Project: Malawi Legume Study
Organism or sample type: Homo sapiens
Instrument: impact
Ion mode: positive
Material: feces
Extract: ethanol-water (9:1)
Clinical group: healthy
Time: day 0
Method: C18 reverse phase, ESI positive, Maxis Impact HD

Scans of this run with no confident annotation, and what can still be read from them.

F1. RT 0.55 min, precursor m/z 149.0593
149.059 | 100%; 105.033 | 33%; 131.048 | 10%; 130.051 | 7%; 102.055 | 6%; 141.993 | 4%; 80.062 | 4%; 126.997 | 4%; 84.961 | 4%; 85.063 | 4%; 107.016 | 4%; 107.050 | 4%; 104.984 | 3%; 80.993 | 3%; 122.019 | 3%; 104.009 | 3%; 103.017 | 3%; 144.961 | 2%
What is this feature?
C9H9O2+; most likely C9H8O2 as [M+H]+. No structure assigned. Estimated probability 0.86.
Fragment ions: 105.033: C7H5O+ | 107.050: C7H7O+ | 131.048: C9H7O+ | 149.059: C9H9O2+ precursor

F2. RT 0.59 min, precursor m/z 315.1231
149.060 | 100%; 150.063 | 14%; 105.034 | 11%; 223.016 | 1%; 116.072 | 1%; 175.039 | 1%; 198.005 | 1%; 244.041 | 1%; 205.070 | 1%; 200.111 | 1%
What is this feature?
[M+H]+ of C18H18O5, probably Diethylene glycol dibenzoate, O=C(OCCOCCOC(=O)c1ccccc1)c1ccccc1. Estimated probability 0.84.
Fragment ions: 105.034: C7H5O+ benzoyl | 149.060: C9H9O2+ (*CCOC(=O)c1ccccc1)
Candidates for C18H18O5 [M+H]+, with the chance of each: Diethylene glycol dibenzoate, O=C(OCCOCCOC(=O)c1ccccc1)c1ccccc1 (84%) | not listed (16%)

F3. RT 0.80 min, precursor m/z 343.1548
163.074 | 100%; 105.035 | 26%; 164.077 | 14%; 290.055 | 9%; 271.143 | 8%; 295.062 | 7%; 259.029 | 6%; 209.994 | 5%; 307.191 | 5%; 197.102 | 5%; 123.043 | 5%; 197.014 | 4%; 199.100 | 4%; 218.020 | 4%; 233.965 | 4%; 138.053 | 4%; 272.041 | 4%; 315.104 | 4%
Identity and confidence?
[M+H]+ of C20H22O5; best candidate, uncertain: Di(propylene glycol) dibenzoate, CC(COCC(C)OC(=O)c1ccccc1)OC(=O)c1ccccc1. Likely class: Benzene and substituted derivatives. Estimated probability 0.64.
Fragment ions: 105.035: C7H5O+ | 123.043: C7H7O2+ | 163.074: C10H11O2+
Candidates for C20H22O5 [M+H]+, with the chance of each: Di(propylene glycol) dibenzoate, CC(COCC(C)OC(=O)c1ccccc1)OC(=O)c1ccccc1 (64%) | 2-(2-benzoyloxypropoxy)propyl benzoate, CC(COC(=O)c1ccccc1)OCC(C)OC(=O)c1ccccc1 (9%) | 3-(3-benzoyloxypropoxy)propyl benzoate, O=C(OCCCOCCCOC(=O)c1ccccc1)c1ccccc1 (6%) | not listed (21%)

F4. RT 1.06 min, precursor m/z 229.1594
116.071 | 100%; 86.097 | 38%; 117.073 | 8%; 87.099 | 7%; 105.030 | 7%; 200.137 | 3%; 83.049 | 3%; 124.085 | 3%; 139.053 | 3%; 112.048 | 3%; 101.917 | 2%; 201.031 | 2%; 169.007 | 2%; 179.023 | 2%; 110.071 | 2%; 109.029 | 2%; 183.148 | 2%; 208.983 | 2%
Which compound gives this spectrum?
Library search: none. No confident formula.

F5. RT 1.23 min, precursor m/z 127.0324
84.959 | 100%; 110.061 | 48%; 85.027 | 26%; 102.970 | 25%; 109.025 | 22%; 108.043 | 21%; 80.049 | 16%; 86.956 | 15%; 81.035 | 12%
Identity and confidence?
Reads as inorganic or metal-containing ion. This scan alone may not settle the call. Estimated probability 0.73.

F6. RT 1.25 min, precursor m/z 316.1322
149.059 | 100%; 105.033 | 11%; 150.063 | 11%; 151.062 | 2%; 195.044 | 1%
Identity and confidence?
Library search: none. Ranked ion formulas (unconfirmed): C13H22N3O4S+ 0.18.

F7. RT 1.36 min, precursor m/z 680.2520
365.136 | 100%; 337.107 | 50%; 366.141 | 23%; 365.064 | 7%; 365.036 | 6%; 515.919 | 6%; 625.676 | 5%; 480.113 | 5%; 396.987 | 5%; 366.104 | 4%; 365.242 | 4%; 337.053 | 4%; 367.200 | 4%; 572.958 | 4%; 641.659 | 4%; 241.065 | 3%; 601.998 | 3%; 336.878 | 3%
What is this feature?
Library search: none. Ranked ion formulas (unconfirmed): C32H42NO15+ 0.10.

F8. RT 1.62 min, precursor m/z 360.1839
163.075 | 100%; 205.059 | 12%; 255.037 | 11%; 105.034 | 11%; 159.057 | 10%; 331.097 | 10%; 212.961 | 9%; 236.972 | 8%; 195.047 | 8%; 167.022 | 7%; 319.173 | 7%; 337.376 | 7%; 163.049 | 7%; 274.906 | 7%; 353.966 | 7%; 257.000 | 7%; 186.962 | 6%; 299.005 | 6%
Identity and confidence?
[M+NH4]+ of C20H22O5; best candidate, uncertain: Di(propylene glycol) dibenzoate, CC(COCC(C)OC(=O)c1ccccc1)OC(=O)c1ccccc1. Likely class: Benzene and substituted derivatives. This scan alone may not settle the call. Estimated probability 0.56.
Fragment ions: 105.034: C7H5O+ | 163.075: C10H11O2+
Candidates for C20H22O5 [M+NH4]+, with the chance of each: Di(propylene glycol) dibenzoate, CC(COCC(C)OC(=O)c1ccccc1)OC(=O)c1ccccc1 (56%) | 2-(2-benzoyloxypropoxy)propyl benzoate, CC(COC(=O)c1ccccc1)OCC(C)OC(=O)c1ccccc1 (10%) | 2-(1-benzoyloxypropan-2-yloxy)propyl benzoate, CC(COC(=O)c1ccccc1)OC(C)COC(=O)c1ccccc1 (5%) | 3-(3-benzoyloxypropoxy)propyl benzoate, O=C(OCCCOCCCOC(=O)c1ccccc1)c1ccccc1 (4%) | not listed (25%)

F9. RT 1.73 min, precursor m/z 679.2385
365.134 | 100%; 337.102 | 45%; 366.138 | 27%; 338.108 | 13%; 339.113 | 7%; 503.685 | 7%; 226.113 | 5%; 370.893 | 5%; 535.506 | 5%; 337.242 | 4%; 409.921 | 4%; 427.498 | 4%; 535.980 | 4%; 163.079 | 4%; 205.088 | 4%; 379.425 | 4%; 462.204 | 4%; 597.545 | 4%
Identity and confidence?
Best ion formula, uncertain: C35H35N8O5S+. This scan alone may not settle the call. Estimated probability 0.52.
Fragment ions: 163.079: C7H15O2S+
Candidates for C35H34N8O5S [M+H]+, with the chance of each: [C-]#[N+]C(=Cc1cc2c(s1)-c1ccc(N(C)CCOC(=O)NCc3ccc(COc4nc(N)nc5nc[nH]c45)cc3)cc1C2(C)C)C(=O)OC (11%) | COC(=O)C(C#N)=Cc1cc2c(s1)-c1ccc(N(C)CCOC(=O)NCc3ccc(COc4nc(N)nc5nc[nH]c45)cc3)cc1C2(C)C (6%) | not listed (83%)

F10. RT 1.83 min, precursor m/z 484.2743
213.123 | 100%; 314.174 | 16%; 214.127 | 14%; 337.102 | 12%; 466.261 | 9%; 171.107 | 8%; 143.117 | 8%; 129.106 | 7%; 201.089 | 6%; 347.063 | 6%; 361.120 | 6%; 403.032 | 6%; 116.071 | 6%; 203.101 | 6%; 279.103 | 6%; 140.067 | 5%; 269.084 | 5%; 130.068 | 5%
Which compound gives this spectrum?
C22H38N5O7+; most likely C22H37N5O7 as [M+H]+. No structure assigned. This scan alone may not settle the call. Estimated probability 0.89.
Fragment ions: 116.071: C5H10NO2+ | 143.117: C7H15N2O+ | 213.123: C10H17N2O3+ | 314.174: C19H24NO3+ | 466.261: C22H36N5O6+

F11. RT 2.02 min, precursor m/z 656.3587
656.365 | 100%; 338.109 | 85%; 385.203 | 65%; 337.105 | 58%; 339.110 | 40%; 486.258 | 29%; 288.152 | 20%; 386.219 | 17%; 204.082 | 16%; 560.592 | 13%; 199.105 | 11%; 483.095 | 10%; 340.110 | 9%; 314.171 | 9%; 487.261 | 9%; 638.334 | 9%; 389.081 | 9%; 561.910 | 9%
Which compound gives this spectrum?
Best ion formula, uncertain: C29H50N7O10+. This scan alone may not settle the call. Estimated probability 0.69.
Fragment ions: 199.105: C4H15N4O5+ | 656.365: C29H50N7O10+ precursor

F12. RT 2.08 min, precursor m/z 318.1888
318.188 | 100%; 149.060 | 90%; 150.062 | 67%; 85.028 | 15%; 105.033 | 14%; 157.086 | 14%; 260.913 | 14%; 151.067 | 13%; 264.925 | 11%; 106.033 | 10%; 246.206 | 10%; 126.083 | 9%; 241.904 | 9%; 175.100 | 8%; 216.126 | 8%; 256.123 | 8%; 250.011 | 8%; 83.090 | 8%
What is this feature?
A weak lead: CAR 8:1;O2, C15H27NO6, [M+H]+. This scan alone may not settle the call. Estimated probability 0.61.
Fragment ions: 85.028: C4H5O2+ | 105.033: C7H5O+ | 149.060: C9H9O2+ | 157.086: C8H13O3+ | 246.206: C13H28NO3+ | 318.188: C15H28NO6+ precursor

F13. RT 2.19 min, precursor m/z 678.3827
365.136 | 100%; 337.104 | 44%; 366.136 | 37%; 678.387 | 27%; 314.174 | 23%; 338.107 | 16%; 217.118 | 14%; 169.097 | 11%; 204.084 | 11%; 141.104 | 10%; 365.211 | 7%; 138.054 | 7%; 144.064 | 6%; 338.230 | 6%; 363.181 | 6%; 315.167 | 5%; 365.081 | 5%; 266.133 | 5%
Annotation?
C32H52N7O9+; most likely C32H51N7O9 as [M+H]+. No structure assigned. Estimated probability 0.87.
Fragment ions: 138.054: C7H8NO2+ | 169.097: C8H13N2O2+ | 266.133: C9H20N3O6+ | 678.387: C32H52N7O9+ precursor
Candidates for C32H51N7O9 [M+H]+, with the chance of each: CC(N)C(=O)N1CCCC1C(=O)N1CCCC1C(=O)NC(C(=O)N1CCCC1C(=O)N1CCCC1C(=O)NC(C(=O)O)C(C)O)C(C)C (in silico) (20%) | not listed (80%)

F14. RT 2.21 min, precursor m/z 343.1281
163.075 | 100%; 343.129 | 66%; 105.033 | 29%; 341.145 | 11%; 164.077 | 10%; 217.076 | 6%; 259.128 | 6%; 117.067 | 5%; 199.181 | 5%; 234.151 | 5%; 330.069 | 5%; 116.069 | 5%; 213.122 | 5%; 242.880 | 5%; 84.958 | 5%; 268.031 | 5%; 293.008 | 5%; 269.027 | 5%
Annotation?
C18H19N2O5+; most likely C18H18N2O5 as [M+H]+. No structure assigned. This scan alone may not settle the call. Estimated probability 0.73.
Fragment ions: 105.033: C7H5O+ | 116.069: C5H10NO2+ | 117.067: C4H9N2O2+ | 163.075: C10H11O2+ | 217.076: C15H9N2+ | 343.129: C18H19N2O5+ precursor

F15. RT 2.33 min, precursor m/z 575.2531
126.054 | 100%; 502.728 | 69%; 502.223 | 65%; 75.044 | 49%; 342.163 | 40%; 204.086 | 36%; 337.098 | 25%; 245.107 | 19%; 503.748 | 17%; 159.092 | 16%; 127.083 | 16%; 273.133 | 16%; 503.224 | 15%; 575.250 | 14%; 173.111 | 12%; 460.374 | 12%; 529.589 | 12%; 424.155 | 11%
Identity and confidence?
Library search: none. No confident formula. Fragments with one fitting formula: 75.044 C3H7O2+.

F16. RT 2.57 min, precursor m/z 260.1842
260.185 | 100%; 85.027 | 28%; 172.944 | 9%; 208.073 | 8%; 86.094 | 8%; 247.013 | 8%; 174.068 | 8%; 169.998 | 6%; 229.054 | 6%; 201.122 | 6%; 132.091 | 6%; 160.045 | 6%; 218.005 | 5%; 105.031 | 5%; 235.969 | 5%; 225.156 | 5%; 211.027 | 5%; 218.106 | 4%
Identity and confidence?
The ion is C13H26NO4+. This scan alone may not settle the call.

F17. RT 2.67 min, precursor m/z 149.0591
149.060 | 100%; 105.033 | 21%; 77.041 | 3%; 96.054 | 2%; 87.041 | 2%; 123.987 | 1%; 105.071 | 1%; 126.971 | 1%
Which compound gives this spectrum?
[M+H]+ of C9H8O2; best candidate, uncertain: Cinnamic acid, O=C(O)C=Cc1ccccc1. Estimated probability 0.55.
Fragment ions: 105.033: C7H5O+ | 105.071: C8H9+ | 149.060: C9H9O2+ precursor
Candidates for C9H8O2 [M+H]+, with the chance of each: Cinnamic acid, O=C(O)C=Cc1ccccc1 (55%) | Vinyl benzoate, C=COC(=O)c1ccccc1 (9%) | not listed (36%)

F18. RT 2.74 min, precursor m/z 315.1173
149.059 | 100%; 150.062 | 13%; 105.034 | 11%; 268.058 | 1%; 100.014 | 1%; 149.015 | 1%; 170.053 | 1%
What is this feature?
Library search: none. Ranked ion formulas (unconfirmed): C11H20N2NaO7+ 0.14; C13H19N2O7+ 0.08.

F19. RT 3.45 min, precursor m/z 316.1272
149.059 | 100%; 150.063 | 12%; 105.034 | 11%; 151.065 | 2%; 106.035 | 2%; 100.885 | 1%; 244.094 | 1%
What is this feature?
[M+H]+ of C18H18O5; a weak lead is Diethylene glycol dibenzoate, O=C(OCCOCCOC(=O)c1ccccc1)c1ccccc1 or something close to it. What was isolated is the M+1 isotope of that ion. Estimated probability 0.51.

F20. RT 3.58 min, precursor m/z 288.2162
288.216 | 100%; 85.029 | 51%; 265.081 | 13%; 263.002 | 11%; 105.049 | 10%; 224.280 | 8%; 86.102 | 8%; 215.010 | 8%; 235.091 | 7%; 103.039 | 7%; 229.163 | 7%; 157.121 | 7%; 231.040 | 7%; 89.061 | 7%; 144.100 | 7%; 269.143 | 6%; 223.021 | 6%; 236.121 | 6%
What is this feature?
Best ion formula, uncertain: C15H30NO4+.

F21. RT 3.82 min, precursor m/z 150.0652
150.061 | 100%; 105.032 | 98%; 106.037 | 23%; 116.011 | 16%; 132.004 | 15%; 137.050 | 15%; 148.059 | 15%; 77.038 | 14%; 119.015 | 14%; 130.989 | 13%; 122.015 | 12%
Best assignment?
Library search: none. Ranked ion formulas (unconfirmed): C7H8N3O+ 0.12.

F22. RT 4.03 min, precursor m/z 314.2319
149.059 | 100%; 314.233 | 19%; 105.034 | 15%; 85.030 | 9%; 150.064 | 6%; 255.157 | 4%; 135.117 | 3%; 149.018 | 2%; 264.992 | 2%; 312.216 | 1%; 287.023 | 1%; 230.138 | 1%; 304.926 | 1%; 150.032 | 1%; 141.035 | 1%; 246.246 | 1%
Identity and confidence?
The ion is C17H32NO4+. This scan alone may not settle the call. Estimated probability 0.94.
Fragment ions: 85.030: C4H5O2+ | 105.034: C7H5O+ | 149.059: C9H9O2+ | 255.157: C14H23O4+ | 314.233: C17H32NO4+ precursor

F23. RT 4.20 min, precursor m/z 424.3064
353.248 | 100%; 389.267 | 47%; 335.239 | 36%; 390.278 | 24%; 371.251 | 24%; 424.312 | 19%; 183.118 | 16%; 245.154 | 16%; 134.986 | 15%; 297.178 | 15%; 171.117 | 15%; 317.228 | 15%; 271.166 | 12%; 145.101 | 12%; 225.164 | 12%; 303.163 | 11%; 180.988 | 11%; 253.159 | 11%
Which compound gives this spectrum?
C24H42NO5+; most likely C24H38O5 as [M+NH4]+. No structure assigned. Likely class: Steroids and steroid derivatives. Estimated probability 0.78.
Fragment ions: 145.101: C11H13+ | 171.117: C13H15+ | 183.118: C14H15+ | 225.164: C17H21+ | 335.239: C24H31O+ | 353.248: C24H33O2+ | 389.267: C24H37O4+
Candidates for C24H38O5 [M+NH4]+, with the chance of each: 7-Ketodeoxycholic acid, CC(CCC(=O)O)C1CCC2C3C(=O)CC4CC(O)CCC4(C)C3CC(O)C12C (17%) | 3-alpha-7-beta-12-keto, CC(CCC(=O)O)C1CCC2C3C(O)CC4CC(O)CCC4(C)C3CC(=O)C12C (12%) | 3-Dehydrocholic acid, CC(CCC(=O)O)C1CCC2C3C(O)CC4CC(=O)CCC4(C)C3CC(O)C12C (4%) | not listed (67%)

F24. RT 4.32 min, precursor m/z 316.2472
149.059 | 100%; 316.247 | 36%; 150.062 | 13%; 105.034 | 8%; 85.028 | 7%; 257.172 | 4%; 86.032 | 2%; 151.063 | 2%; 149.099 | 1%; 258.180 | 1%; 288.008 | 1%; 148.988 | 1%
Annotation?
Best ion formula, uncertain: C17H34NO4+. Estimated probability 0.69.
Fragment ions: 85.028: C4H5O2+ | 105.034: C7H5O+ | 149.059: C9H9O2+ | 316.247: C17H34NO4+ precursor

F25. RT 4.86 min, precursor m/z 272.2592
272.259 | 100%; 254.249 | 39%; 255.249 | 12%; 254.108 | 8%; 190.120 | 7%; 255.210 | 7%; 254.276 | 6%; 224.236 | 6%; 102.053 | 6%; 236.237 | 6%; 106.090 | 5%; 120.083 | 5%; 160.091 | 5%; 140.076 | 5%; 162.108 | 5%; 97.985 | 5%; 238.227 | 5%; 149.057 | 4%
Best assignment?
Best ion formula, uncertain: C16H34NO2+.
